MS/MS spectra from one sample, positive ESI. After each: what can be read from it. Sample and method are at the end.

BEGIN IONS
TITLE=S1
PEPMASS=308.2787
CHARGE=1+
83.086 4 C6H11+
85.101 57 C6H13+
86.105 4
89.060 88
90.063 5
99.117 4
107.070 5 C4H11O3+
133.086 29
134.089 3
141.163 2
151.096 100 C6H15O4+ loss of C10H23N
152.100 11
291.252 30 C16H35O4+ loss of NH3
292.256 10
END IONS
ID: [M+NH4]+ of C16H34O4; a weak lead is 2-[2-(2-decoxyethoxy)ethoxy]ethanol, CCCCCCCCCCOCCOCCOCCO or something close to it. Class: Organooxygen compounds. Observed at 0.6 min.
Chance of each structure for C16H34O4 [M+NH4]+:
- 2-[2-(2-decoxyethoxy)ethoxy]ethanol, CCCCCCCCCCOCCOCCOCCO: 0.56
- 2-[2-[2-(8-methylnonoxy)ethoxy]ethoxy]ethanol, CC(C)CCCCCCCOCCOCCOCCO: 0.11
- none of these: 0.33

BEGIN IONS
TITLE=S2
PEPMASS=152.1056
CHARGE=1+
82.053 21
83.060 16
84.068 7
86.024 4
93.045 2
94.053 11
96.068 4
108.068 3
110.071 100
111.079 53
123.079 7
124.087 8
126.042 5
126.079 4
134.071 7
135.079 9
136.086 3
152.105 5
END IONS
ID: By mass alone: 124.087 C6H10N3+, 110.071 C5H8N3+, 83.060 C4H7N2+. Commonly read as 110.071 (histidine immonium), though other structures fit. Observed at 0.2 min.

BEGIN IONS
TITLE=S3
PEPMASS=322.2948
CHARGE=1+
83.086 1
85.101 45 C6H13+
86.105 2
87.044 1
89.060 75
90.063 5
97.101 2
99.117 3
107.070 5 C4H11O3+
133.086 25
137.133 2
151.096 100 C6H15O4+ loss of C11H25N
152.099 6
199.169 18
200.171 2
305.268 28 C17H37O4+ loss of NH3
306.271 9
END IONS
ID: [M+NH4]+ of C17H36O4; a weak lead is 2-[2-(2-undecoxyethoxy)ethoxy]ethanol, CCCCCCCCCCCOCCOCCOCCO or something close to it. Class: Organooxygen compounds. Observed at 0.6 min.
Chance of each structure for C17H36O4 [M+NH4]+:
- 2-[2-(2-undecoxyethoxy)ethoxy]ethanol, CCCCCCCCCCCOCCOCCOCCO: 0.68
- 2-[2-[2-(9-methyldecoxy)ethoxy]ethoxy]ethanol, CC(C)CCCCCCCCOCCOCCOCCO: 0.07
- none of these: 0.25

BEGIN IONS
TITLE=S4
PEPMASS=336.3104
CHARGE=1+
85.101 36 C6H13+
89.060 96
133.086 25
151.097 100 C6H15O4+ loss of C12H27N
152.099 5
213.184 7
241.190 5
280.792 5
291.251 20
303.101 6
END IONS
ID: [M+NH4]+ of C18H38O4; a weak lead is Triethylene Glycol Monododecyl Ether, CCCCCCCCCCCCOCCOCCOCCO or something close to it. Class: Organooxygen compounds. Observed at 0.5 min.
Chance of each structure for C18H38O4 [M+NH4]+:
- Triethylene Glycol Monododecyl Ether, CCCCCCCCCCCCOCCOCCOCCO: 0.70
- 2-[2-[2-(10-methylundecoxy)ethoxy]ethoxy]ethanol, CC(C)CCCCCCCCCOCCOCCOCCO: 0.06
- 2-[2-[2-(3-methylundecoxy)ethoxy]ethoxy]ethanol, CCCCCCCCC(C)CCOCCOCCOCCO: 0.05
- 2-[2-[2-(9-methylundecoxy)ethoxy]ethoxy]ethanol, CCC(C)CCCCCCCCOCCOCCOCCO: 0.04
- 2-[2-[2-(5-methylundecoxy)ethoxy]ethoxy]ethanol, CCCCCCC(C)CCCCOCCOCCOCCO: 0.03
- none of these: 0.12

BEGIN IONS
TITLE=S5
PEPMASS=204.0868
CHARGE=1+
84.044 49 C4H6NO+ loss of C4H8O4
87.044 68 C4H7O2+ loss of C4H7NO3
96.044 11 C5H6NO+ loss of C3H8O4
97.028 4 C5H5O2+ loss of C3H9NO3
98.060 10 C5H8NO+ loss of C3H6O4
109.028 4 C6H5O2+ loss of C2H9NO3
126.055 100 C6H8NO2+ loss of C2H6O3
127.058 8
136.062 5
138.055 82 C7H8NO2+ loss of CH6O3
139.058 10
144.065 27 C6H10NO3+ loss of C2H4O2
149.024 8
163.098 2
164.093 2
168.065 14 C8H10NO3+ loss of 2 H2O
186.077 11 C8H12NO4+ loss of H2O
204.087 14 C8H14NO5+ precursor
END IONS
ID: [M+H-H2O]+ of C8H15NO6; a weak lead is N-acetylglucosamine, CC(=O)NC1C(O)OC(CO)C(O)C1O or something close to it. Class: Organooxygen compounds. Observed at 0.5 min.
Chance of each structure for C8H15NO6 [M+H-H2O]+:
- N-acetylglucosamine, CC(=O)NC1C(O)OC(CO)C(O)C1O: 0.44
- N-Acetyl-D-Mannosamine, CC(=O)NC(C=O)C(O)C(O)C(O)CO: 0.09
- CC(=O)NC(O)C1OC(CO)C(O)C1O: 0.05
- none of these: 0.42

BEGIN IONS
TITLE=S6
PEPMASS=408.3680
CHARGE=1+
85.101 14 C6H13+
89.060 100
90.063 3
97.101 2
99.117 2
107.070 4
133.086 41
134.089 2
151.097 4 C6H15O4+
177.112 9
195.123 42 C8H19O5+
196.126 4
391.342 26 C22H47O5+ loss of NH3
392.346 13
END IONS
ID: [M+NH4]+ of C22H46O5; a weak lead is 2-[2-[2-(2-tetradecoxyethoxy)ethoxy]ethoxy]ethanol, CCCCCCCCCCCCCCOCCOCCOCCOCCO or something close to it. Class: Organooxygen compounds. Observed at 0.6 min.
Chance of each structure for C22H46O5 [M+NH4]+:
- 2-[2-[2-(2-tetradecoxyethoxy)ethoxy]ethoxy]ethanol, CCCCCCCCCCCCCCOCCOCCOCCOCCO: 0.69
- none of these: 0.31

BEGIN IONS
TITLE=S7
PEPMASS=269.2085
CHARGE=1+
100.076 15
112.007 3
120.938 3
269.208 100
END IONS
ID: The ion is C14H30NaO3+. This ion alone may not settle the call. Observed at 0.5 min.

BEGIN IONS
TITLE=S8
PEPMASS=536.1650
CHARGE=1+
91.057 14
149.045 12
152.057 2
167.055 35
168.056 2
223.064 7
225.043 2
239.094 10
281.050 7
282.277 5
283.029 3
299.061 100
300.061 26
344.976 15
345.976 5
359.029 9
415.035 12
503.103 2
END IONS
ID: Reads as siloxane background ion. Observed at 0.5 min.

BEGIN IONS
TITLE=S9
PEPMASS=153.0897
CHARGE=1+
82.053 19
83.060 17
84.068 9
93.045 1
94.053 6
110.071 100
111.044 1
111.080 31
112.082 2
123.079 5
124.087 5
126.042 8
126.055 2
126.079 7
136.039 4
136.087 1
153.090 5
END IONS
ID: Mass differences fit C2H2O to 111.080. By mass alone: 110.071 C5H8N3+, 83.060 C4H7N2+. Commonly read as 110.071 (histidine immonium), though other structures fit. Observed at 0.4 min.

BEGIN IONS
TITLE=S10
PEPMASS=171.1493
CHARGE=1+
83.085 8 C6H11+ loss of C3H8N2O
89.071 68 C3H9N2O+ loss of C6H10
100.238 4
134.484 3
150.667 3
167.492 3
171.149 100 C9H19N2O+ precursor
END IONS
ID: Likely formula C9H18N2O ([M+H]+, ion C9H19N2O+). A better scan would help confirm this. Observed at 0.0 min.

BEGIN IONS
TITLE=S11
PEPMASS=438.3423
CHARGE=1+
85.101 3
89.060 16 C4H9O2+
133.086 9 C6H13O3+
177.112 2
227.201 100 C14H27O2+
228.204 19
239.149 7 C10H23O6+ loss of C12H25NO
421.354 2
END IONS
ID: Likely CCCCCCCCCCCC(=O)OCCOCCOCCOCCOCCO or a close isomer (C22H44O7, [M+NH4]+). Class: Fatty Acyls. Observed at 0.6 min.
Chance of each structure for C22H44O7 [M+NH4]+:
- CCCCCCCCCCCC(=O)OCCOCCOCCOCCOCCO: 0.74
- none of these: 0.26

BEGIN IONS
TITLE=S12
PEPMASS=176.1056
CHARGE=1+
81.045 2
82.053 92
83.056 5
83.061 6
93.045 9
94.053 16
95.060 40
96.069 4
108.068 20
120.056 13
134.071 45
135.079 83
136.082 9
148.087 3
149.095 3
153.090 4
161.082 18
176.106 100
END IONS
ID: By mass alone: 161.082 C8H9N4+, 134.071 C7H8N3+, 120.056 C6H6N3+. Observed at 0.1 min.

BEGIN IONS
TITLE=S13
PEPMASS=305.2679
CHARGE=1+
79.003 6 CH3O4+
81.070 10 C6H9+
83.086 42 C6H11+
85.101 22 C6H13+
89.060 100
107.070 8 C4H11O3+ loss of C13H26O
116.932 5
133.086 13
151.097 90 C6H15O4+ loss of C11H22
199.169 13
200.173 6
289.237 26 C16H33O4+ loss of CH4
END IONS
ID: [M+H]+ of C17H36O4; a weak lead is 2-[2-(2-undecoxyethoxy)ethoxy]ethanol, CCCCCCCCCCCOCCOCCOCCO or something close to it. Class: Organooxygen compounds. Observed at 0.6 min.
Chance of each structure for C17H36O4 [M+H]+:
- 2-[2-(2-undecoxyethoxy)ethoxy]ethanol, CCCCCCCCCCCOCCOCCOCCO: 0.68
- 2-[2-[2-(8-methyldecoxy)ethoxy]ethoxy]ethanol, CCC(C)CCCCCCCOCCOCCOCCO: 0.03
- none of these: 0.29

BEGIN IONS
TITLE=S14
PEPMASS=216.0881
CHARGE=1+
81.034 100 C5H5O+ loss of C5H5N5
82.037 4
153.164 2
175.098 9
180.203 2
199.097 2
216.088 21 C10H10N5O+ precursor
END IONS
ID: [M+H]+ of C10H9N5O; best candidate, uncertain: kinetin, c1coc(CNc2[nH]cnc3ncnc2-3)c1. Class: Imidazopyrimidines. A better scan would help confirm this. Observed at 0.6 min.
Chance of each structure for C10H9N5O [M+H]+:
- kinetin, c1coc(CNc2[nH]cnc3ncnc2-3)c1: 0.70
- N-(furan-2-ylmethyl)-1H-pyrazolo[5,4-d]pyrimidin-4-amine, c1coc(CN=c2ncnc3[nH][nH]cc2-3)c1: 0.03
- 3-(furan-2-ylmethyl)-7H-purin-6-imine, N=c1ncn(Cc2ccco2)c2nc[nH]c12: 0.03
- none of these: 0.24

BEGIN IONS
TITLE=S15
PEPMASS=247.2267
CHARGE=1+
85.101 100 C6H13+ loss of C8H18O3
86.105 6
89.060 56
107.070 48 C4H11O3+ loss of C10H20
113.060 9
129.958 5
136.062 8
146.901 4
176.927 5
206.140 7
END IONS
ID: [M+H]+ of C14H30O3; a weak lead is 2-(2-decoxyethoxy)ethanol, CCCCCCCCCCOCCOCCO or something close to it. Class: Organooxygen compounds. Observed at 0.5 min.
Chance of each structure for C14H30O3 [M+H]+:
- 2-(2-decoxyethoxy)ethanol, CCCCCCCCCCOCCOCCO: 0.58
- 2-[2-(8-methylnonoxy)ethoxy]ethanol, CC(C)CCCCCCCOCCOCCO: 0.05
- none of these: 0.37

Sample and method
Acquired on: Q Exactive
Method: HILIC positive DDA Q Exactive
Run type: pooled QC
Title: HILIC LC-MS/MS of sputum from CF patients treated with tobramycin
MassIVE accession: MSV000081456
